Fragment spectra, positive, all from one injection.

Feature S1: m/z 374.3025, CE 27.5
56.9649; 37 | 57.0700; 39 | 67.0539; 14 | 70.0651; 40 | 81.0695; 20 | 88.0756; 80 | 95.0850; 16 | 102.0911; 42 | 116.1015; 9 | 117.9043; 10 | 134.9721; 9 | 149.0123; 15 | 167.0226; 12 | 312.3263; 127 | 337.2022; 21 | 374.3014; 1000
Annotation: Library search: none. No confident formula. Small ions: 102.0911 C5H12NO+, 95.0850 C7H11+, 88.0756 C4H10NO+, 81.0695 C6H9+, 70.0651 C4H8N+, 67.0539 C5H7+, 57.0700 C4H9+. Possible markers: 70.0651 (proline immonium).

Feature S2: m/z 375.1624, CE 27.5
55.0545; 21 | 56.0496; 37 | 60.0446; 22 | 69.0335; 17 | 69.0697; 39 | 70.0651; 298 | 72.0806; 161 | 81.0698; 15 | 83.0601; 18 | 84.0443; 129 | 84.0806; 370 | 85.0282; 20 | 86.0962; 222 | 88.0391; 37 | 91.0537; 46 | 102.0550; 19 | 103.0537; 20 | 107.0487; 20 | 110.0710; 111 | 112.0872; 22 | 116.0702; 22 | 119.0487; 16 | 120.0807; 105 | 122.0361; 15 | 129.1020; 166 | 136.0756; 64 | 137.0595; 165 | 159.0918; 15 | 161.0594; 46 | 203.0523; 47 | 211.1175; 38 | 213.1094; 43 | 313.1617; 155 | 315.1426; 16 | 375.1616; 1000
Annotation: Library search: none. No confident formula. Precursor loses C6H10O5 to 213.1094. Small ions: 136.0756 C8H10NO+, 129.1020 C6H13N2O+, 120.0807 C8H10N+, 116.0702 C5H10NO2+, 110.0710 C5H8N3+, 107.0487 C7H7O+, 103.0537 C8H7+, 102.0550 C4H8NO2+, 91.0537 C7H7+, 88.0391 C3H6NO2+, 86.0962 C5H12N+, 85.0282 C4H5O2+, 84.0806 C5H10N+, 84.0443 C4H6NO+, 72.0806 C4H10N+, 70.0651 C4H8N+, 69.0697 C5H9+, 60.0446 C2H6NO+, 56.0496 C3H6N+, 55.0545 C4H7+. Possible markers: 136.0756 (tyrosine immonium), 120.0807 (phenylalanine immonium), 110.0710 (histidine immonium).

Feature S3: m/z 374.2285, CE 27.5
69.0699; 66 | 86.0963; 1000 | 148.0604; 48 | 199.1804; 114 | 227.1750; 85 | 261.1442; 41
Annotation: [M+H]+ of C17H31N3O6; a weak lead is Ile-Ile-Glu, CCC(C)C(N)C(=O)NC(C(=O)NC(CCC(=O)O)C(=O)O)C(C)CC or something close to it.
Annotated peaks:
- 69.0699 C5H9+
- 86.0963 C5H12N+
- 148.0604 C5H10NO4+
- 199.1804 C11H23N2O+
- 227.1750 C12H23N2O2+
- 261.1442 C11H21N2O5+
Possible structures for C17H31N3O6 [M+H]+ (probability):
- Ile-Ile-Glu, CCC(C)C(N)C(=O)NC(C(=O)NC(CCC(=O)O)C(=O)O)C(C)CC (17%)
- Leu-Leu-Glu, CC(C)CC(N)C(=O)NC(CC(C)C)C(=O)NC(CCC(=O)O)C(=O)O (10%)
- Ile-Leu-Glu, CCC(C)C(N)C(=O)NC(CC(C)C)C(=O)NC(CCC(=O)O)C(=O)O (7%)
- Leu-Ile-Glu, CCC(C)C(NC(=O)C(N)CC(C)C)C(=O)NC(CCC(=O)O)C(=O)O (5%)
- something else (61%)

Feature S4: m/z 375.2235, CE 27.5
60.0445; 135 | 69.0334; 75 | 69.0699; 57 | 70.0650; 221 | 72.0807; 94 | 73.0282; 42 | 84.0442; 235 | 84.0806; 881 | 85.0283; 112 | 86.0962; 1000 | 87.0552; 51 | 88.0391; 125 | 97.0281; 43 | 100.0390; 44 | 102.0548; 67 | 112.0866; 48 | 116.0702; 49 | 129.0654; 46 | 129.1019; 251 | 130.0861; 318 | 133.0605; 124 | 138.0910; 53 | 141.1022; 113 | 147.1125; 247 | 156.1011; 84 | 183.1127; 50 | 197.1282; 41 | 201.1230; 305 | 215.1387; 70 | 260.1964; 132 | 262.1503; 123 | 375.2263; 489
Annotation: [M+H]+ of C16H30N4O6; a weak lead is aspartylisoleucyllysine, CCC(C)C(NC(=O)C(N)CC(=O)O)C(=O)NC(CCCCN)C(=O)O or something close to it.
Annotated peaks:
- 60.0445 C2H6NO+
- 69.0334 C4H5O+
- 69.0699 C5H9+
- 70.0650 C4H8N+
- 72.0807 C4H10N+
- 73.0282 C3H5O2+
- 84.0442 C4H6NO+
- 84.0806 C5H10N+
- 85.0283 C4H5O2+
- 86.0962 C5H12N+
- 87.0552 C3H7N2O+
- 88.0391 C3H6NO2+
- 97.0281 C5H5O2+
- 100.0390 C4H6NO2+
- 102.0548 C4H8NO2+
- 112.0866 C5H10N3+
- 116.0702 C5H10NO2+
- 129.0654 C5H9N2O2+
- 129.1019 C6H13N2O+
- 130.0861 C6H12NO2+
- 133.0605 C4H9N2O3+
- 138.0910 C8H12NO+
- 141.1022 C7H13N2O+
- 147.1125 C6H15N2O2+
- 156.1011 C8H14NO2+
- 183.1127 C9H15N2O2+
- 197.1282 C10H17N2O2+
- 201.1230 C9H17N2O3+
- 215.1387 C10H19N2O3+
- 260.1964 C12H26N3O3+
- 375.2263 precursor
Possible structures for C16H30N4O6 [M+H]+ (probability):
- aspartylisoleucyllysine, CCC(C)C(NC(=O)C(N)CC(=O)O)C(=O)NC(CCCCN)C(=O)O (43%)
- something else (57%)

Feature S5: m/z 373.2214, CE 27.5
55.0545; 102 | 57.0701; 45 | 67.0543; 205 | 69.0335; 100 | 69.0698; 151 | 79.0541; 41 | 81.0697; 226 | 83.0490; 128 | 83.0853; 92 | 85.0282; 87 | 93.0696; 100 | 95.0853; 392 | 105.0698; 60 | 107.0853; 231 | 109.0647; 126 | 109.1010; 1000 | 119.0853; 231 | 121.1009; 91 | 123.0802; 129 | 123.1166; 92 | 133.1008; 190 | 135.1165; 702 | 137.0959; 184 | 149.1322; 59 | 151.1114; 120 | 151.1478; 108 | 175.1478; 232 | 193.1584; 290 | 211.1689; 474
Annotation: Likely formula C19H32O7 ([M+H]+, ion C19H33O7+).
Annotated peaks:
- 55.0545 C4H7+
- 57.0701 C4H9+
- 67.0543 C5H7+
- 69.0335 C4H5O+
- 69.0698 C5H9+
- 79.0541 C6H7+
- 81.0697 C6H9+
- 83.0490 C5H7O+
- 83.0853 C6H11+
- 85.0282 C4H5O2+
- 93.0696 C7H9+
- 95.0853 C7H11+
- 105.0698 C8H9+
- 107.0853 C8H11+
- 109.0647 C7H9O+
- 109.1010 C8H13+
- 119.0853 C9H11+
- 121.1009 C9H13+
- 123.0802 C8H11O+
- 123.1166 C9H15+
- 133.1008 C10H13+
- 135.1165 C10H15+
- 137.0959 C9H13O+
- 149.1322 C11H17+
- 151.1114 C10H15O+
- 151.1478 C11H19+
- 175.1478 C13H19+
- 193.1584 C13H21O+
- 211.1689 C13H23O2+
Possible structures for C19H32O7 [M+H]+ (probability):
- CC1=CC(=O)CC(C)(C)C1CCC(C)OC1OC(CO)C(O)C(O)C1O (12%)
- something else (88%)

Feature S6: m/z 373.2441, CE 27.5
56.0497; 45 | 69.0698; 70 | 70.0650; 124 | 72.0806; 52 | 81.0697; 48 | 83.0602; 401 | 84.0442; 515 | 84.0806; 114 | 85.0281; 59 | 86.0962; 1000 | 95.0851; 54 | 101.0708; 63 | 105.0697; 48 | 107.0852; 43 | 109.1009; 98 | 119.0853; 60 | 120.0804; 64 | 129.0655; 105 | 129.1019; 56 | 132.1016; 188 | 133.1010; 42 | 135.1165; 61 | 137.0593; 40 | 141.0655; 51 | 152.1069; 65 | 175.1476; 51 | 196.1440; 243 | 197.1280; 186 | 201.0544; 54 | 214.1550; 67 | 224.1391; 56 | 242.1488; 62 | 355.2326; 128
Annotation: [M+H]+ of C17H32N4O5; a weak lead is Gln-Leu-Ile, CCC(C)C(NC(=O)C(CC(C)C)NC(=O)C(N)CCC(N)=O)C(=O)O or something close to it.
Annotated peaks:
- 56.0497 C3H6N+
- 69.0698 C5H9+
- 70.0650 C4H8N+
- 72.0806 C4H10N+
- 81.0697 C6H9+
- 83.0602 C4H7N2+
- 84.0442 C4H6NO+
- 84.0806 C5H10N+
- 85.0281 C4H5O2+
- 86.0962 C5H12N+
- 95.0851 C7H11+
- 101.0708 C4H9N2O+
- 105.0697 C8H9+
- 107.0852 C8H11+
- 109.1009 C8H13+
- 119.0853 C9H11+
- 120.0804 C8H10N+
- 129.0655 C5H9N2O2+
- 129.1019 C6H13N2O+
- 132.1016 C6H14NO2+
- 133.1010 C10H13+
- 135.1165 C10H15+
- 137.0593 C8H9O2+
- 141.0655 C6H9N2O2+
- 152.1069 C9H14NO+
- 175.1476 C13H19+
- 196.1440 C10H18N3O+
- 197.1280 C10H17N2O2+
- 201.0544 C12H9O3+
- 214.1550 C10H20N3O2+
- 224.1391 C11H18N3O2+
- 242.1488 C11H20N3O3+
- 355.2326 C17H31N4O4+
Possible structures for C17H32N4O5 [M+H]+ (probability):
- Gln-Ile-Leu, CCC(C)C(NC(=O)C(N)CCC(N)=O)C(=O)NC(CC(C)C)C(=O)O (8%)
- Gln-Leu-Ile, CCC(C)C(NC(=O)C(CC(C)C)NC(=O)C(N)CCC(N)=O)C(=O)O (5%)
- Gln-Leu-Leu, CC(C)CC(NC(=O)C(CC(C)C)NC(=O)C(N)CCC(N)=O)C(=O)O (5%)
- something else (82%)

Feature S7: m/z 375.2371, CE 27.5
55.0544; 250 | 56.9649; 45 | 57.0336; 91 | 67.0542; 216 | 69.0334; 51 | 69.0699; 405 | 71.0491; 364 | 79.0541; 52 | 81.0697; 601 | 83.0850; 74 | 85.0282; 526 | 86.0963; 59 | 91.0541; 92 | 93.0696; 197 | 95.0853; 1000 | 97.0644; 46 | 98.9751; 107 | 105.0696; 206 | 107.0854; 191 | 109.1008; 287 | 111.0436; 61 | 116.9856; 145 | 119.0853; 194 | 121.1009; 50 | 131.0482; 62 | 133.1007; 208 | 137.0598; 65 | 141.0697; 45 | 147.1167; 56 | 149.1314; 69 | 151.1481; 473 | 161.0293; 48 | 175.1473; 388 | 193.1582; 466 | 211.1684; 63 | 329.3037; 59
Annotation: Likely formula C19H34O7 ([M+H]+, ion C19H35O7+).
Annotated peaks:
- 55.0544 C4H7+
- 57.0336 C3H5O+
- 67.0542 C5H7+
- 69.0334 C4H5O+
- 69.0699 C5H9+
- 71.0491 C4H7O+
- 79.0541 C6H7+
- 81.0697 C6H9+
- 83.0850 C6H11+
- 85.0282 C4H5O2+
- 91.0541 C7H7+
- 93.0696 C7H9+
- 95.0853 C7H11+
- 97.0644 C6H9O+
- 105.0696 C8H9+
- 107.0854 C8H11+
- 109.1008 C8H13+
- 111.0436 C6H7O2+
- 119.0853 C9H11+
- 121.1009 C9H13+
- 131.0482 C9H7O+
- 133.1007 C10H13+
- 137.0598 C8H9O2+
- 141.0697 C11H9+
- 147.1167 C11H15+
- 149.1314 C11H17+
- 151.1481 C11H19+
- 175.1473 C13H19+
- 193.1582 C13H21O+
- 211.1684 C13H23O2+

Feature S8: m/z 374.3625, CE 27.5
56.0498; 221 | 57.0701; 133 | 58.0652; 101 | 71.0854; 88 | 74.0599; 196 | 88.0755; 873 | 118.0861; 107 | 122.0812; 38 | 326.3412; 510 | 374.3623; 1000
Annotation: [M+H]+ of C22H47NO3; a weak lead is N,N-bis(2-hydroxyethyl)octadecan-1-amine oxide, CCCCCCCCCCCCCCCCCC[N+]([O-])(CCO)CCO or something close to it.
Annotated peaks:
- 56.0498 C3H6N+
- 57.0701 C4H9+
- 58.0652 C3H8N+
- 71.0854 C5H11+
- 74.0599 C3H8NO+
- 88.0755 C4H10NO+
- 118.0861 C5H12NO2+
- 122.0812 C4H12NO3+
- 326.3412 C21H44NO+
- 374.3623 precursor
Possible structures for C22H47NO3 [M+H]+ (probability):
- N,N-bis(2-hydroxyethyl)octadecan-1-amine oxide, CCCCCCCCCCCCCCCCCC[N+]([O-])(CCO)CCO (58%)
- something else (42%)

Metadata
Species named by the depositors: Manihot esculenta
Instrument: Q Exactive
Project: Reference metabolome of Manihot esculenta, several tissues, redundant spectra removed
